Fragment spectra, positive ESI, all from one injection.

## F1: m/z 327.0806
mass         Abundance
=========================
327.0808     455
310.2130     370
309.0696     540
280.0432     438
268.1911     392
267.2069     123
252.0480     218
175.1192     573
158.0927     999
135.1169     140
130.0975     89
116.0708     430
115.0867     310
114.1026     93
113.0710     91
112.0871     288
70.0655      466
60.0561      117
Precursor loses H2O to 309.0696, C2H5NO2 to 252.0480. Small ions: 116.0708 C5H10NO2+, 115.0867 C5H11N2O+, 114.1026 C5H12N3+, 113.0710 C5H9N2O+, 112.0871 C5H10N3+, 70.0655 C4H8N+. Commonly read as 70.0655 (proline immonium), though other structures fit. Retention time: 3.8 min.

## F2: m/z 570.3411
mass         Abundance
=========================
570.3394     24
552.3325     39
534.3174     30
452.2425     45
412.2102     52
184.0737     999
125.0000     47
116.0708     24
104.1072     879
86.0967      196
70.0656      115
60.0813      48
Tentatively the lipid LPC 18:1;O3 (C26H52NO10P, [M+H]+). Confidence 0.95. Retention time: 3.8 min.
Peak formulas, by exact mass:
  570.3394: C26H53NO10P+ (precursor)
  452.2425: C20H39NO8P+ (C6H14O2 lost)
  412.2102: C17H35NO8P+ (C9H18O2 lost)
  184.0737: C5H15NO4P+
  125.0000: C2H6O4P+
  104.1072: C5H14NO+
  86.0967: C5H12N+
  70.0656: C4H8N+
  60.0813: C3H10N+

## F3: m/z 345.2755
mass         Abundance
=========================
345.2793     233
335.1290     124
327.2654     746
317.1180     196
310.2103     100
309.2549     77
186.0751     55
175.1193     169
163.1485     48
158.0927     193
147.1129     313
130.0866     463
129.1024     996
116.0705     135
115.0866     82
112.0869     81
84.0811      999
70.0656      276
Likely 3-hydroxytridecanoyl ornithine, CCCCCCCCCCC(O)CC(=O)NC(CCCN)C(=O)O or a close isomer (C18H36N2O4, [M+H]+). Likely class: Carboxylic acids and derivatives. Confidence 0.84. Retention time: 3.6 min.
Candidates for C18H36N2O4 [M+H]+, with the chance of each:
  3-hydroxylauroyl lysine, CCCCCCCCCC(O)CC(=O)NC(CCCCN)C(=O)O (in silico), p=11%
  3-hydroxytridecanoyl ornithine, CCCCCCCCCCC(O)CC(=O)NC(CCCN)C(=O)O, p=6%
  not listed, p=83%
Peak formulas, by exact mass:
  345.2793: C18H37N2O4+ (precursor)
  327.2654: C18H35N2O3+ (H2O lost)
  309.2549: C18H33N2O2+ (2 H2O lost)
  163.1485: C12H19+ (C6H18N2O4 lost)
  147.1129: C6H15N2O2+ (C12H22O2 lost)
  130.0866: C6H12NO2+
  129.1024: C6H13N2O+
  116.0705: C5H10NO2+
  115.0866: C5H11N2O+
  84.0811: C5H10N+
  70.0656: C4H8N+

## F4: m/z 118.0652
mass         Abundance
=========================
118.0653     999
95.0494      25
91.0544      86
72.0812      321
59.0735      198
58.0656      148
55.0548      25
Composition C8H8N+; not identified further. Retention time: 3.7 min.

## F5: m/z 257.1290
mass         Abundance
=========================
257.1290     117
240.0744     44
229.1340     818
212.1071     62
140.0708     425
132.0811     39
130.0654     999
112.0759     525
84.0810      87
Tentative composition C15H17N2O2+. Confidence 0.86. Retention time: 3.6 min.
Peak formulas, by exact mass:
  257.1290: C15H17N2O2+ (precursor)
  229.1340: C14H17N2O+ (CO lost)
  212.1071: C14H14NO+ (CH3NO lost)
  140.0708: C7H10NO2+ (C8H7N lost)
  130.0654: C9H8N+ (C6H9NO2 lost)
  112.0759: C6H10NO+ (C9H7NO lost)
  84.0810: C5H10N+ (C10H7NO2 lost)

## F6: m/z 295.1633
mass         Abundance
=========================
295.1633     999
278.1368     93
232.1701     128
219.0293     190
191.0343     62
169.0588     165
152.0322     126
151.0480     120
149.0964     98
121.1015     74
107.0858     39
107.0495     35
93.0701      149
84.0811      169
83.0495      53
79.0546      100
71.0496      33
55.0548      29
C13H24N2NaO4+; most likely C13H24N2O4 as [M+Na]+. No structure assigned. Likely class: Carboxylic acids and derivatives. A better scan would help confirm this. Confidence 0.87. Retention time: 3.7 min.
Candidates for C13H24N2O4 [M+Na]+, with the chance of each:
  N-octanoylglutamine, CCCCCCCC(=O)NC(CCC(N)=O)C(=O)O, p=30%
  not listed, p=70%
Peak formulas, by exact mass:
  295.1633: C13H24N2NaO4+ (precursor)
  278.1368: C13H21NNaO4+ (NH3 lost)
  169.0588: C5H10N2NaO3+ (C8H14O lost)
  152.0322: C5H7NNaO3+ (C8H17NO lost)
  151.0480: C5H8N2NaO2+ (C8H16O2 lost)
  149.0964: C10H13O+ (C3H11N2NaO3 lost)
  121.1015: C9H13+ (C4H11N2NaO4 lost)
  107.0858: C8H11+ (C5H13N2NaO4 lost)
  107.0495: C7H7O+ (C6H17N2NaO3 lost)
  93.0701: C7H9+
  84.0811: C5H10N+
  83.0495: C5H7O+
  79.0546: C6H7+
  71.0496: C4H7O+
  55.0548: C4H7+

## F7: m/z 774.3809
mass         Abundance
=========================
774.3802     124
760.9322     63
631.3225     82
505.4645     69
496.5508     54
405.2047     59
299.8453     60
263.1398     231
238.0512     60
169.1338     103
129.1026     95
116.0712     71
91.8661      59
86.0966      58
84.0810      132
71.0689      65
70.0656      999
Small ions: 169.1338 C9H17N2O+, 129.1026 C6H13N2O+, 116.0712 C5H10NO2+, 86.0966 C5H12N+, 84.0810 C5H10N+, 70.0656 C4H8N+. Commonly read as 70.0656 (proline immonium), though other structures fit. Retention time: 3.8 min.

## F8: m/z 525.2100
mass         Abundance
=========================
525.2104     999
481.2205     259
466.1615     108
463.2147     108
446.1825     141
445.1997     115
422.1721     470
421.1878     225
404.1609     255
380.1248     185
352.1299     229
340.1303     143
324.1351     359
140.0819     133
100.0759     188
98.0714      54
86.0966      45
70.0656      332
Precursor loses CO2 to 481.2205. Small ions: 140.0819 C6H10N3O+, 100.0759 C5H10NO+, 98.0714 C4H8N3+, 86.0966 C5H12N+, 70.0656 C4H8N+. Commonly read as 70.0656 (proline immonium), though other structures fit. Candidate ion formulas, none certain: C25H29N6O7+ (93% of fragment height). Retention time: 3.6 min.

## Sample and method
Organism listed for the study: Bacteria
Acquired on: Q Exactive
Preparation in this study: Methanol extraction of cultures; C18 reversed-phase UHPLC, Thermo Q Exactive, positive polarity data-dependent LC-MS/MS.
Run details: strain: JB182
Study: Cheese culture extracts 20190516
MassIVE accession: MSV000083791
